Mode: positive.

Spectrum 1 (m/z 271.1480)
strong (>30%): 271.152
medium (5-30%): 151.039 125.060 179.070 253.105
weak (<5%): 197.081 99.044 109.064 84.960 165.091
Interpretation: Small ions: 165.091 C10H13O2+, 125.060 C7H9O2+, 99.044 C5H7O2+. RT 86 s.

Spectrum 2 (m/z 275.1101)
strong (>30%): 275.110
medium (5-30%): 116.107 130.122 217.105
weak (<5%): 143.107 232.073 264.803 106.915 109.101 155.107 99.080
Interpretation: Best ion formula, uncertain: C10H20NaO7+. This scan alone may not settle the call. RT 64 s.

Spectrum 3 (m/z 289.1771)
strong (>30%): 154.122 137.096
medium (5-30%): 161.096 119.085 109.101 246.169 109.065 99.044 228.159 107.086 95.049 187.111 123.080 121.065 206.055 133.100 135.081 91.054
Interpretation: Ion C13H25N2O5+, likely [M+H]+ of C13H24N2O5; structure open. RT 154 s.
Annotated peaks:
91.054: C7H7+
95.049: C6H7O+
99.044: C5H7O2+
107.086: C8H11+
109.065: C7H9O+
109.101: C8H13+
119.085: C9H11+
121.065: C8H9O+
123.080: C8H11O+
133.100: C10H13+
135.081: C9H11O+
137.096: C9H13O+
154.122: C9H16NO+
161.096: C11H13O+
228.159: C12H22NO3+ (loss of CH3NO2)
246.169: C12H24NO4+ (loss of HNCO)

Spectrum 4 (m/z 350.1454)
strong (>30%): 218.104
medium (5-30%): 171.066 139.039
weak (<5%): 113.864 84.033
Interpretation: Best ion formula, uncertain: C14H24NO9+. Another ion of the same compound would help confirm this. RT 35 s.

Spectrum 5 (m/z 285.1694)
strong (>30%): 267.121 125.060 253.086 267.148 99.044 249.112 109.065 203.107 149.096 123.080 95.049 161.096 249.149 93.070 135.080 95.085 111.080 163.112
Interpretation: Mass differences fit 2 H2O to 249.149. Small ions: 163.112 C11H15O+, 149.096 C10H13O+, 135.080 C9H11O+, 125.060 C7H9O2+, 123.080 C8H11O+, 111.080 C7H11O+, 109.065 C7H9O+, 99.044 C5H7O2+, 95.085 C7H11+, 95.049 C6H7O+, 93.070 C7H9+. RT 141 s.

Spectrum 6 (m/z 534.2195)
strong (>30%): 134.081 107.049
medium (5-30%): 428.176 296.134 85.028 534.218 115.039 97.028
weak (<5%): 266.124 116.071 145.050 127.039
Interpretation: Ranked ion formulas (unconfirmed): C23H36NO13+ 0.50. The first would be C23H32O13 as [M+NH4]+. If C23H36NO13+: fragment formulas: 428.176 C16H30NO12+, 296.134 C11H22NO8+, 266.124 C10H20NO7+, 115.039 C5H7O3+, 107.049 C7H7O+, 97.028 C5H5O2+, 85.028 C4H5O2+. RT 28 s.

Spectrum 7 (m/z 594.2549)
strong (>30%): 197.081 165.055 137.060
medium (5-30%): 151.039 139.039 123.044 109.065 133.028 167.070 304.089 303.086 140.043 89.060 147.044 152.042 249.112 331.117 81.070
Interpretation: Ion C29H40NO12+, likely [M+NH4]+ of C29H36O12; structure open. This scan alone may not settle the call. RT 170 s.
Annotated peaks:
81.070: C6H9+
89.060: C4H9O2+
109.065: C7H9O+
123.044: C7H7O2+
133.028: C8H5O2+
137.060: C8H9O2+
139.039: C7H7O3+
147.044: C9H7O2+
151.039: C8H7O3+
165.055: C9H9O3+
167.070: C9H11O3+
197.081: C10H13O4+
249.112: C14H17O4+
303.086: C16H15O6+
331.117: C18H19O6+

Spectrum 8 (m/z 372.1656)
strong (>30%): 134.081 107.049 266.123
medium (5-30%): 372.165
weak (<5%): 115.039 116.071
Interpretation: Best ion formula, uncertain: C17H26NO8+. Another ion of the same compound would help confirm this. RT 27 s.
Annotated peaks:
107.049: C7H7O+
115.039: C5H7O3+
134.081: C5H12NO3+
266.123: C10H20NO7+
372.165: C17H26NO8+ precursor

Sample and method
Organism listed for the study: Homo sapiens
Mass spectrometer: Q Exactive
Sample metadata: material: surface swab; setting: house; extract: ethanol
Data set: Homechem LCMS data
